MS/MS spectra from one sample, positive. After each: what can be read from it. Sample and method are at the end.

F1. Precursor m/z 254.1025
84.0803, 9 [C5H10N+]; 119.0486, 8 [C8H7O+];
135.0621, 6; 136.0751, 100 [C8H10NO+];
138.0782, 5; 147.0462, 8;
154.0716, 5 [C4H12NO5+]; 156.0805, 6 [C11H10N+];
162.0886, 8; 165.0557, 10 [C12H7N+•];
167.1438, 6; 169.0792, 5;
189.1083, 6; 197.1349, 7;
198.1238, 6; 208.0957, 38 [C11H14NO3+];
211.1285, 5; 254.0994, 6 [precursor]
Result: Tentatively N-Lactoyl-tyrosine (N-Lac-Tyr), CC(O)C(=O)NC(Cc1ccc(O)cc1)C(=O)O or a related isomer (C12H15NO5, [M+H]+). Class: Carboxylic acids and derivatives. RT 1.5 min.
Candidates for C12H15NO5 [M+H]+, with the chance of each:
- N-Lactoyl-tyrosine (N-Lac-Tyr), CC(O)C(=O)NC(Cc1ccc(O)cc1)C(=O)O (0.18)
- 3-hydroxypropionyl tyrosine, O=C(CCO)NC(Cc1ccc(O)cc1)C(=O)O (0.10)
- COCC(=O)NC(Cc1ccc(O)cc1)C(=O)O (0.05)
- something else (0.67)

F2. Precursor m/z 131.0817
88.0529, 13; 88.9979, 11;
89.0710, 12 [C3H9N2O+]; 97.0093, 46;
101.0040, 13; 101.0716, 100 [C4H9N2O+];
102.0950, 12; 113.0687, 9
Result: C5H11N2O2+; most likely C5H10N2O2 as [M+H]+. No structure assigned. RT 7.9 min.

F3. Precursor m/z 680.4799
147.1155, 4 [C11H15+]; 251.0491, 11;
327.0792, 45; 328.0805, 10;
383.1398, 19 [C22H24O4P+]; 384.1423, 6;
439.2031, 57 [C26H32O4P+]; 440.2091, 15;
495.2660, 93 [C30H40O4P+]; 496.2712, 29;
497.2704, 6; 551.3260, 16 [C34H48O4P+];
552.3301, 7; 607.3922, 42 [C38H56O4P+];
608.3926, 15; 663.4543, 100 [C42H64O4P+];
664.4572, 48; 665.4686, 10
Result: Likely Tris(2,4-di-tert-butylphenyl)phosphate, CC(C)(C)c1ccc(OP(=O)(Oc2ccc(C(C)(C)C)cc2C(C)(C)C)Oc2ccc(C(C)(C)C)cc2C(C)(C)C)c(C(C)(C)C)c1 or a close isomer (C42H63O4P, [M+NH4]+). Class: Organic phosphoric acids and derivatives. RT 8.7 min.
Candidates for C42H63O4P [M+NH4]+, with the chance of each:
- Tris(2,4-di-tert-butylphenyl)phosphate, CC(C)(C)c1ccc(OP(=O)(Oc2ccc(C(C)(C)C)cc2C(C)(C)C)Oc2ccc(C(C)(C)C)cc2C(C)(C)C)c(C(C)(C)C)c1 (0.38)
- something else (0.62)

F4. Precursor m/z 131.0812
86.0957, 30; 88.0030, 16;
88.0517, 13; 89.0725, 9;
97.0113, 19; 101.0705, 100 [C4H9N2O+];
109.0179, 17
Result: C5H11N2O2+; most likely C5H10N2O2 as [M+H]+. No structure assigned. RT 9.0 min.

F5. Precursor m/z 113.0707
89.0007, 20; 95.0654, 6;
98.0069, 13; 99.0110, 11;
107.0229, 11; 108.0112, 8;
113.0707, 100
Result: Tentative composition C5H9N2O+. RT 9.3 min.

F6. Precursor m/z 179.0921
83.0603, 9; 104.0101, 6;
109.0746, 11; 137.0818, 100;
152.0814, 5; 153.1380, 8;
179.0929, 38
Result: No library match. Ranked ion formulas (unconfirmed): C8H11N4O+ (78% of fragment height). Assuming C8H11N4O+: peaks explained: 152.0814 C7H10N3O+, 137.0818 C6H9N4+, 109.0746 C6H9N2+, 83.0603 C4H7N2+. Precursor loses C2H2O to 137.0818. RT 9.5 min.

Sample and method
Organism listed for the study: Homo sapiens
MS platform: maXis
Sample metadata: setting: anaerobic; extract: SPE, 100% methanol elution; material: culture supernatant; method: C18 reverse phase, positive ESI, maXis Impact HD; strain: Clostridium perfringens WAL-14572; medium: reinforced clostridial medium
Title: HMP cultures full set
Accession: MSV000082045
